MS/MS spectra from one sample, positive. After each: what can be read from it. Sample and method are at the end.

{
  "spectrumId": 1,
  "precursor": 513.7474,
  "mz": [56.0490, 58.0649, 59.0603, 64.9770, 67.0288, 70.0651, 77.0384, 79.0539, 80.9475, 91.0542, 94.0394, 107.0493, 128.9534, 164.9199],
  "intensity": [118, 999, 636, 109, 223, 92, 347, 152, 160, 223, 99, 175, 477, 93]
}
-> By mass alone: 77.0384 C6H5+, 59.0603 C2H7N2+, 58.0649 C3H8N+. No formula scored well. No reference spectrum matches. RT = 2.3 min

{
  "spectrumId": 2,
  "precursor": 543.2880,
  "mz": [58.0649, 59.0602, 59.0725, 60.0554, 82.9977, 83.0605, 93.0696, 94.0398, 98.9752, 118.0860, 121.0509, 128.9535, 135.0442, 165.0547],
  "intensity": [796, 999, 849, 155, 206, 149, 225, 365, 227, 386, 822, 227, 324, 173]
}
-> By mass alone: 118.0860 C5H12NO2+, 59.0602 C2H7N2+, 58.0649 C3H8N+. No formula scored well. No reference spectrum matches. RT = 2.3 min

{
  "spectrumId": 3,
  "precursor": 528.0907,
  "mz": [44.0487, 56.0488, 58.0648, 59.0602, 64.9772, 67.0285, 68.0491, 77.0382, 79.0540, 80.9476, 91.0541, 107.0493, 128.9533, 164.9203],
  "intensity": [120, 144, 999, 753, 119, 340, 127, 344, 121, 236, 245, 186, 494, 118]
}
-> By mass alone: 77.0382 C6H5+, 59.0602 C2H7N2+, 58.0648 C3H8N+. No formula scored well. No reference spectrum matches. RT = 2.3 min

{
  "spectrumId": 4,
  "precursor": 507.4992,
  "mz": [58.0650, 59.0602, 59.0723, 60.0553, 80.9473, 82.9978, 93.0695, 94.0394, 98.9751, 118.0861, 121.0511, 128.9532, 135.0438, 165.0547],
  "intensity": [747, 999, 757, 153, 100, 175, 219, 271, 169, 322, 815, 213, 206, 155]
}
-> By mass alone: 118.0861 C5H12NO2+, 59.0602 C2H7N2+, 58.0650 C3H8N+. No formula scored well. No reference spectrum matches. RT = 2.4 min

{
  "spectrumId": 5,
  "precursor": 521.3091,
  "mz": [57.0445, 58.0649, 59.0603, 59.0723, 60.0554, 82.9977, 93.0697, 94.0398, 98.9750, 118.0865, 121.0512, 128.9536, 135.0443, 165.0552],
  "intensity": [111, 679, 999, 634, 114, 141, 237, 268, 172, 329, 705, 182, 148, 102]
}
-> By mass alone: 118.0865 C5H12NO2+, 59.0603 C2H7N2+, 58.0649 C3H8N+. No formula scored well. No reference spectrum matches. RT = 2.4 min

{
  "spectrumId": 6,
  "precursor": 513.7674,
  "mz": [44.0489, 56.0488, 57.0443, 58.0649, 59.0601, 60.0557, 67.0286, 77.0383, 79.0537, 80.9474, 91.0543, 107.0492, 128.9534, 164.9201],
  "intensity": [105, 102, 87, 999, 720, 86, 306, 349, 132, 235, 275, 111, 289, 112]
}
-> By mass alone: 77.0383 C6H5+, 59.0601 C2H7N2+, 58.0649 C3H8N+. No formula scored well. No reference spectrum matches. RT = 2.4 min

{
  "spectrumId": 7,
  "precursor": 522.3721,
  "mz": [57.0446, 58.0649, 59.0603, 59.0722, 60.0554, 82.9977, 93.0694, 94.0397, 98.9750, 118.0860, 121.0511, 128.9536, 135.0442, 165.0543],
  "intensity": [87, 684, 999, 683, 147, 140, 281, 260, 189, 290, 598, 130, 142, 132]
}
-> By mass alone: 118.0860 C5H12NO2+, 59.0603 C2H7N2+, 58.0649 C3H8N+. No formula scored well. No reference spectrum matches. RT = 2.4 min

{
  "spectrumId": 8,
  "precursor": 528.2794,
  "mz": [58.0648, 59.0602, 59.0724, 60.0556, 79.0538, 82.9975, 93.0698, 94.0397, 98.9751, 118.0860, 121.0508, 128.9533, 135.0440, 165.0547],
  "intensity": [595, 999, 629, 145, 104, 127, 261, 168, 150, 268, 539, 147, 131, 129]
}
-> By mass alone: 118.0860 C5H12NO2+, 59.0602 C2H7N2+, 58.0648 C3H8N+. No formula scored well. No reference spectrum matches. RT = 2.5 min

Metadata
Source given for the study: Water
Method: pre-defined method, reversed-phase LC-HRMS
Material: drinking water passive sampler extract
MassIVE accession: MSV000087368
